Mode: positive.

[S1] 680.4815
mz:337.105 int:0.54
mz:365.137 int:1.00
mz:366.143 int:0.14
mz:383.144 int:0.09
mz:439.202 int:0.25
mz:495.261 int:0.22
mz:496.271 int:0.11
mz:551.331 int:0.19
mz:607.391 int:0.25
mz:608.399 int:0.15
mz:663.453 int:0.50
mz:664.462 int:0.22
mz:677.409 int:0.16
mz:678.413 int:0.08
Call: Ion formula probably C42H67NO4P+. RT = 10.3 min

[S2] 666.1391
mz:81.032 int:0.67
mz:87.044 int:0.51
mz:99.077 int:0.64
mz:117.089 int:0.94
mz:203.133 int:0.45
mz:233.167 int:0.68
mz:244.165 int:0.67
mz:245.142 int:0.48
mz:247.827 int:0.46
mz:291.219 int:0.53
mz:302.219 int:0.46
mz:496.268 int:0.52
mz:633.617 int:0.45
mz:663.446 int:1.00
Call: Likely inorganic or metal-containing ion. A better scan would help confirm this. RT = 9.9 min

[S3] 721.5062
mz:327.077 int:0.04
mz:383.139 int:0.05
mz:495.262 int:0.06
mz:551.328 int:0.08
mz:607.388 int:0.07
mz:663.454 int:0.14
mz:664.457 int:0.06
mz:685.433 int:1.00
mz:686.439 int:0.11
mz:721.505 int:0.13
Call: Ion formula probably C44H70N2O4P+. This ion alone may not settle the call. Much of the strong signal is not assigned to this ion. RT = 10.3 min

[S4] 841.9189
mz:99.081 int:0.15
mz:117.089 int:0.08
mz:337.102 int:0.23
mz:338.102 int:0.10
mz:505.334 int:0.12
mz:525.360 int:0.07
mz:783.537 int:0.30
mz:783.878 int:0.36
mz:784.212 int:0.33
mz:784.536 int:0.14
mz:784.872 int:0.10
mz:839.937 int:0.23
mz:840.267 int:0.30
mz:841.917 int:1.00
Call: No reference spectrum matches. Formula: undetermined. By mass alone: 99.081 C6H11O+. RT = 9.7 min

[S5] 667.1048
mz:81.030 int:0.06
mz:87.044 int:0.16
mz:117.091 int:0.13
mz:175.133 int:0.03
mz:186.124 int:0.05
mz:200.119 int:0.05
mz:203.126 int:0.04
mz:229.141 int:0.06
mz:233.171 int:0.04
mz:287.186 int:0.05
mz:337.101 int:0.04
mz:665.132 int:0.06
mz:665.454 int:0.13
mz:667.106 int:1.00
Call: Likely inorganic or metal-containing ion. A better scan would help confirm this. RT = 10.0 min

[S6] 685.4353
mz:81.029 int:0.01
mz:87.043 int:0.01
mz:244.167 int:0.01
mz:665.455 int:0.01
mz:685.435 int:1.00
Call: Ion formula probably C42H63NaO4P+. This ion alone may not settle the call. RT = 10.3 min

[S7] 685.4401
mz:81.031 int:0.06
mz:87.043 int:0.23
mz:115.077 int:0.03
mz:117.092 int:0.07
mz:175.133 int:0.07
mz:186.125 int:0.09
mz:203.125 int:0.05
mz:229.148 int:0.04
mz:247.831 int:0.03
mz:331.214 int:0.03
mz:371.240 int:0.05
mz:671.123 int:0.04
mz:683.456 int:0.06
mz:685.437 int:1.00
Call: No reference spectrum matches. Formula: undetermined. By mass alone: 117.092 C6H13O2+, 87.043 C4H7O2+. RT = 10.2 min

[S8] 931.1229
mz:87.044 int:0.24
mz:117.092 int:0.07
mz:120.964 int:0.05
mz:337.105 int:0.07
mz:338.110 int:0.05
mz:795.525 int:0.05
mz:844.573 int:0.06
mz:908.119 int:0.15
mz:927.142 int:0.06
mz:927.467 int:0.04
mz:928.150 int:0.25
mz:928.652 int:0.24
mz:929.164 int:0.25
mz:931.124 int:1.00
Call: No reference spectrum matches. Formula: undetermined. By mass alone: 117.092 C6H13O2+, 87.044 C4H7O2+. RT = 9.6 min

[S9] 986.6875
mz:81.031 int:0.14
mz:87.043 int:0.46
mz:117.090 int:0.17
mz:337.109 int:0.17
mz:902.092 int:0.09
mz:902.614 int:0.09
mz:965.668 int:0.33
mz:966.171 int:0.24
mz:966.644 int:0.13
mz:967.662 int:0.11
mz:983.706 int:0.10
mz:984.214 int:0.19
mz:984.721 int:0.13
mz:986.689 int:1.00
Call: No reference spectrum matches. Formula: undetermined. By mass alone: 87.043 C4H7O2+. RT = 10.0 min

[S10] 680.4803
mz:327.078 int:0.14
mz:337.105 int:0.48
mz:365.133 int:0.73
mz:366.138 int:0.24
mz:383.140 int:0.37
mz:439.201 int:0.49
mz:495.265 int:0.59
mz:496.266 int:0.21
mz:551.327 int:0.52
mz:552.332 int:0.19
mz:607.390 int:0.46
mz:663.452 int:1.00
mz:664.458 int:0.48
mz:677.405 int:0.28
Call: Likely Tris(2,4-di-tert-butylphenyl)phosphate, CC(C)(C)c1ccc(OP(=O)(Oc2ccc(C(C)(C)C)cc2C(C)(C)C)Oc2ccc(C(C)(C)C)cc2C(C)(C)C)c(C(C)(C)C)c1 (C42H63O4P, [M+NH4]+). Class: Organic phosphoric acids and derivatives. RT = 10.3 min.
Candidates for C42H63O4P [M+NH4]+, with the chance of each: Tris(2,4-di-tert-butylphenyl)phosphate, CC(C)(C)c1ccc(OP(=O)(Oc2ccc(C(C)(C)C)cc2C(C)(C)C)Oc2ccc(C(C)(C)C)cc2C(C)(C)C)c(C(C)(C)C)c1 0.79 | other 0.21
Peak formulas, by exact mass: m/z 383.140 C22H24O4P+ | m/z 439.201 C26H32O4P+ | m/z 495.265 C30H40O4P+ | m/z 551.327 C34H48O4P+ | m/z 607.390 C38H56O4P+ (C4H11N lost) | m/z 663.452 C42H64O4P+ (NH3 lost)

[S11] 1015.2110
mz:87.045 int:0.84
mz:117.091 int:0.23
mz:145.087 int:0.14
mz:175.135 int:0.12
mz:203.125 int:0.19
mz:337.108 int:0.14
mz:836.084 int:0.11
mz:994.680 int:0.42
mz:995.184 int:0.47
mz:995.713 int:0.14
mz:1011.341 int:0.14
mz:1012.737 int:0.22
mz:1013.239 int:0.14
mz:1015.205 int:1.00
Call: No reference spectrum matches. Formula: undetermined. By mass alone: 117.091 C6H13O2+, 87.045 C4H7O2+. RT = 10.2 min

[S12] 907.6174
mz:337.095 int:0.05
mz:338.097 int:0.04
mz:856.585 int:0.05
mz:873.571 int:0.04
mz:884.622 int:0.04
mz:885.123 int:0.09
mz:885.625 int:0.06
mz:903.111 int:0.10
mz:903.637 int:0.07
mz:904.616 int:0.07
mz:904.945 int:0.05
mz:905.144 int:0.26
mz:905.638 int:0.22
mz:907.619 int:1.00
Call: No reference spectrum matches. Formula: undetermined. RT = 10.2 min

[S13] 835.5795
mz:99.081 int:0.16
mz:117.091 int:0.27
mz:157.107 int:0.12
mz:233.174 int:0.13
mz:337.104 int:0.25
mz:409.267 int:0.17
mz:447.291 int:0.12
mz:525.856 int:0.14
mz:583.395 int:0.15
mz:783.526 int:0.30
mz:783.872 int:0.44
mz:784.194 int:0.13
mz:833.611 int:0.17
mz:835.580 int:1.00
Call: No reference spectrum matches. Formula: undetermined. By mass alone: 117.091 C6H13O2+, 99.081 C6H11O+. RT = 9.6 min

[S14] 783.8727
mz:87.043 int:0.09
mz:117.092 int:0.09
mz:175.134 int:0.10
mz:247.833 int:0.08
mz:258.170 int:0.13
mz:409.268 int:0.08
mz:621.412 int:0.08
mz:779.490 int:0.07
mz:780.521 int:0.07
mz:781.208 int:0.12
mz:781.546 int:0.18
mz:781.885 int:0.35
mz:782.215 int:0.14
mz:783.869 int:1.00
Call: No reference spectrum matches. Formula: undetermined. By mass alone: 117.092 C6H13O2+, 87.043 C4H7O2+. RT = 9.6 min

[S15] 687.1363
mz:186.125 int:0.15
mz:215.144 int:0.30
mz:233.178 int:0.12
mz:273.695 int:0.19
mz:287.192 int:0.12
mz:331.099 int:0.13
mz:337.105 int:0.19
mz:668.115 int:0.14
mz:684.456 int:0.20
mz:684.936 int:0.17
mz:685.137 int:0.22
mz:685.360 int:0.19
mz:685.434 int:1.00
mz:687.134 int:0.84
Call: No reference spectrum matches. Formula: undetermined. RT = 10.1 min

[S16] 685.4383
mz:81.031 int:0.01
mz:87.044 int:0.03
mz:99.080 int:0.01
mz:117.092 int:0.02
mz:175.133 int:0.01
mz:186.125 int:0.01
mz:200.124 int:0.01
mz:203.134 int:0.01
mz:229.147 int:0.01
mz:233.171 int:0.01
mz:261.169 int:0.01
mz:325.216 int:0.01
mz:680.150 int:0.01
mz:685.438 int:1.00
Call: Ion formula probably C42H63NaO4P+. This ion alone may not settle the call. RT = 10.3 min

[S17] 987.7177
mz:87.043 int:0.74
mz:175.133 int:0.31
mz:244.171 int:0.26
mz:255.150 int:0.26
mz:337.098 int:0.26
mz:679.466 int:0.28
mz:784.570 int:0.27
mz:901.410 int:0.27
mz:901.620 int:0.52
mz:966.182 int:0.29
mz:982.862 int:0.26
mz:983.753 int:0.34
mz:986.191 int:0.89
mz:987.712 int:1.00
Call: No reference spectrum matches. Formula: undetermined. By mass alone: 87.043 C4H7O2+. RT = 9.9 min

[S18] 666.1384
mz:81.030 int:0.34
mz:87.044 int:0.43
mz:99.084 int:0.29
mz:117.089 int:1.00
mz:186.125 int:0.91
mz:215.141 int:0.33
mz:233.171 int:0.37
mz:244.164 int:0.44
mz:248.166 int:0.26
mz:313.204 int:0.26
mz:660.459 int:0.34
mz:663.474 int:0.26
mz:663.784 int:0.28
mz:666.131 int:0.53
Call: Likely inorganic or metal-containing ion. A better scan would help confirm this. RT = 9.9 min

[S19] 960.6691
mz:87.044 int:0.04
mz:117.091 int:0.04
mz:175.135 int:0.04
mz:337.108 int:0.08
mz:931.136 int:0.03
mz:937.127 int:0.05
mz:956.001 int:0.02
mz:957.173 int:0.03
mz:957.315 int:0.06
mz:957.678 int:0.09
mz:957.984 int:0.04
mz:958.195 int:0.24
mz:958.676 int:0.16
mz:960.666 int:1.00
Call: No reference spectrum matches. Formula: undetermined. By mass alone: 117.091 C6H13O2+, 87.044 C4H7O2+. RT = 9.7 min

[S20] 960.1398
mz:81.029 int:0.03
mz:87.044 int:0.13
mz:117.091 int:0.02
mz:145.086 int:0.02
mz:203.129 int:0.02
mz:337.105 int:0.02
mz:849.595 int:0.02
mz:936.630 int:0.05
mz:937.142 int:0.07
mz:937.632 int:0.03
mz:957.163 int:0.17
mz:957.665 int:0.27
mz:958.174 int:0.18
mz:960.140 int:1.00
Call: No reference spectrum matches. Formula: undetermined. By mass alone: 145.086 C7H13O3+, 117.091 C6H13O2+, 87.044 C4H7O2+. RT = 9.8 min

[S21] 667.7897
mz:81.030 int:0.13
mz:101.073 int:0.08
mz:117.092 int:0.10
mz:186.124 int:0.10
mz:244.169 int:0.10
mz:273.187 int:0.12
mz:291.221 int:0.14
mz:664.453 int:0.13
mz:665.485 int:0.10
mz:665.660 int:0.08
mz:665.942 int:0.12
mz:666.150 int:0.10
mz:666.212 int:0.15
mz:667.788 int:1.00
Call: Likely inorganic or metal-containing ion. A better scan would help confirm this. RT = 9.9 min

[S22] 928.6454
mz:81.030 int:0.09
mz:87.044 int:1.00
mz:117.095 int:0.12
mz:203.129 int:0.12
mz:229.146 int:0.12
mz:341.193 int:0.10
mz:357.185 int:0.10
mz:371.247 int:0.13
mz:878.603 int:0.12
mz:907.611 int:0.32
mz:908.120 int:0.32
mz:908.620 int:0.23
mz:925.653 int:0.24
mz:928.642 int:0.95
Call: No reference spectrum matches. Formula: undetermined. By mass alone: 87.044 C4H7O2+. RT = 9.7 min

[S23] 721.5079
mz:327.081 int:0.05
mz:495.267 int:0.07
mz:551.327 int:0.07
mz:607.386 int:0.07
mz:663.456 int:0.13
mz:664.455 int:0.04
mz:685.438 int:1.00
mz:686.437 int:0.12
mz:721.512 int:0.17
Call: Ion formula probably C44H70N2O4P+. This ion alone may not settle the call. Much of the strong signal is not assigned to this ion. RT = 10.3 min

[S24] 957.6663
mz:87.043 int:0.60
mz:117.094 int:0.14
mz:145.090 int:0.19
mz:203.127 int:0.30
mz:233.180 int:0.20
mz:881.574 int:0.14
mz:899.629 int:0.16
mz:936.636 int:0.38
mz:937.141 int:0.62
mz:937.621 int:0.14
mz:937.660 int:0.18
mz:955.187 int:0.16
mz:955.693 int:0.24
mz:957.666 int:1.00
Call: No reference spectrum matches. Formula: undetermined. Neutral losses: HF to 937.660. By mass alone: 87.043 C4H7O2+. RT = 9.8 min

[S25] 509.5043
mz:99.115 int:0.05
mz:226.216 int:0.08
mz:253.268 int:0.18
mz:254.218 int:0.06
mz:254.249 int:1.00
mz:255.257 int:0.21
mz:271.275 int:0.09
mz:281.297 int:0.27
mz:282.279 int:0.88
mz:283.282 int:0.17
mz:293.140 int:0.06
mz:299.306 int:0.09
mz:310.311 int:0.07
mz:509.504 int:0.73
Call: Composition C32H65N2O2+; not identified further. A better scan would help confirm this. RT = 9.7 min

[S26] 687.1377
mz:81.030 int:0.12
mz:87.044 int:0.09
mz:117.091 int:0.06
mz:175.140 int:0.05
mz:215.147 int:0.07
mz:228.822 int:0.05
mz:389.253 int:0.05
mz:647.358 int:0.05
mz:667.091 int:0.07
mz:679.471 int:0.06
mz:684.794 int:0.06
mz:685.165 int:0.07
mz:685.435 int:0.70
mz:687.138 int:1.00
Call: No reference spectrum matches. Formula: undetermined. By mass alone: 117.091 C6H13O2+, 87.044 C4H7O2+. RT = 10.1 min

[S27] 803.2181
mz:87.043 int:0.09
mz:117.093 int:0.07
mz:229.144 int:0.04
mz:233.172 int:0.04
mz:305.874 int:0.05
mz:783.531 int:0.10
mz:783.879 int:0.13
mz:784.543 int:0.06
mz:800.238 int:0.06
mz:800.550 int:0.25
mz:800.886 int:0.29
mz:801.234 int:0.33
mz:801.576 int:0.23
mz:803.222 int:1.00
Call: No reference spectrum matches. Formula: undetermined. By mass alone: 87.043 C4H7O2+. RT = 10.2 min

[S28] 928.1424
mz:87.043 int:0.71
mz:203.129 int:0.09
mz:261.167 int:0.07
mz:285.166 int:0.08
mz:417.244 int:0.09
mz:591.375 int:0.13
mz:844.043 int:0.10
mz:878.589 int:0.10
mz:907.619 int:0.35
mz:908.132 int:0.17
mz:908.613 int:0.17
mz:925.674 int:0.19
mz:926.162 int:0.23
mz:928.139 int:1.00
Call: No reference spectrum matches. Formula: undetermined. Neutral losses: HF to 908.132. By mass alone: 87.043 C4H7O2+. RT = 9.7 min

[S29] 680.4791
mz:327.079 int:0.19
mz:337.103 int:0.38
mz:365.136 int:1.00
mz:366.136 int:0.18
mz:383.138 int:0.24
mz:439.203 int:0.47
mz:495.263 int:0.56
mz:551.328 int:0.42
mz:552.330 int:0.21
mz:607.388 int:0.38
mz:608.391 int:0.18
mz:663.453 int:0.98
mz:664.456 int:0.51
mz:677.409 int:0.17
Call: Ion formula probably C42H67NO4P+. Class: Organic phosphoric acids and derivatives. RT = 10.3 min.
Peak formulas, by exact mass: m/z 366.136 C22H23O3P+• | m/z 439.203 C26H32O4P+ | m/z 495.263 C30H40O4P+ | m/z 551.328 C34H48O4P+ | m/z 607.388 C38H56O4P+ (C4H11N lost) | m/z 663.453 C42H64O4P+ (NH3 lost)

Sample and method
Acquired on: maXis
Study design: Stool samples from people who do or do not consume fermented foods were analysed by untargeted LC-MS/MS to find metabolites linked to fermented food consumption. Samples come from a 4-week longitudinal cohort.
Run type: blank
Title: Danone fermentation study
